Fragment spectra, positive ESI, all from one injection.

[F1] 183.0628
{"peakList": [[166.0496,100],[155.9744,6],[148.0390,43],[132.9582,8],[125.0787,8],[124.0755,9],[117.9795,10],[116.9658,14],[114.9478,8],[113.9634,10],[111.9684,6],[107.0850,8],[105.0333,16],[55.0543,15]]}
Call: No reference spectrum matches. No confident formula. Low-mass fragments fit 107.0850 C8H11+, 55.0543 C4H7+.

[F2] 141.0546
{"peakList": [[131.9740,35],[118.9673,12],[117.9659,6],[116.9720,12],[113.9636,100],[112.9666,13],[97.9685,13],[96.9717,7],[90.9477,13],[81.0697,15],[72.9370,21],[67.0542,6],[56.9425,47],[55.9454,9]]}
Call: Best ion formula, uncertain: C7H9O3+. This spectrum alone may not be enough to confirm it. Some main peaks are unassigned, so the spectrum may be mixed.

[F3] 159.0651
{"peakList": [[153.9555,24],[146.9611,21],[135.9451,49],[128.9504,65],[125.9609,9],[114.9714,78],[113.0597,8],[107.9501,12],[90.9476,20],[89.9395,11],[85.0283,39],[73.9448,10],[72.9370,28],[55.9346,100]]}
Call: Reads as inorganic or metal-containing ion. Estimated probability 0.80.

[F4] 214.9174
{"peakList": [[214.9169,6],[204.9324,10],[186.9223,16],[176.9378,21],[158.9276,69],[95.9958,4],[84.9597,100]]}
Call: Reads as inorganic or metal-containing ion. Estimated probability 0.80.

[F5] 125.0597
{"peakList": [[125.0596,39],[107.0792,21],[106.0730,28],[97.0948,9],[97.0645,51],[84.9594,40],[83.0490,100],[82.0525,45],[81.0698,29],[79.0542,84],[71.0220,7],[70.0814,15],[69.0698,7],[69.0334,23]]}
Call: Best ion formula, uncertain: C7H9O2+. This spectrum alone may not be enough to confirm it. Estimated probability 0.84.
Fragment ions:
- 125.0596: C7H9O2+ precursor
- 97.0645: C6H9O+ (CO lost)
- 83.0490: C5H7O+ (C2H2O lost)
- 81.0698: C6H9+ (CO2 lost)
- 79.0542: C6H7+ (CH2O2 lost)
- 69.0698: C5H9+ (C2O2 lost)
- 69.0334: C4H5O+ (C3H4O lost)

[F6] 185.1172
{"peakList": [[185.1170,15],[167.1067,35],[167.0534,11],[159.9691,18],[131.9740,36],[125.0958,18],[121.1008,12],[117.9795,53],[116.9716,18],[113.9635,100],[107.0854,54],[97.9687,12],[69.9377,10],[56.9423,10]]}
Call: C10H17O3+; most likely C10H16O3 as [M+H]+. No structure assigned. Some main peaks are unassigned, so the spectrum may be mixed.

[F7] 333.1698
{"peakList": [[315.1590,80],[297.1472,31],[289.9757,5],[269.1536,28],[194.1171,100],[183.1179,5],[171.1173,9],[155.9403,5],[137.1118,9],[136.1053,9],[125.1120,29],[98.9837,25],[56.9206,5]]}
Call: Best ion formula, uncertain: C19H25O5+. This spectrum alone may not be enough to confirm it. Some main peaks are unassigned, so the spectrum may be mixed.

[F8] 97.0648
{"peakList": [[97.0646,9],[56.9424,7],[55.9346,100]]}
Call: C6H9O+; most likely C6H8O as [M+H]+. No structure assigned. Some main peaks are unassigned, so the spectrum may be mixed.
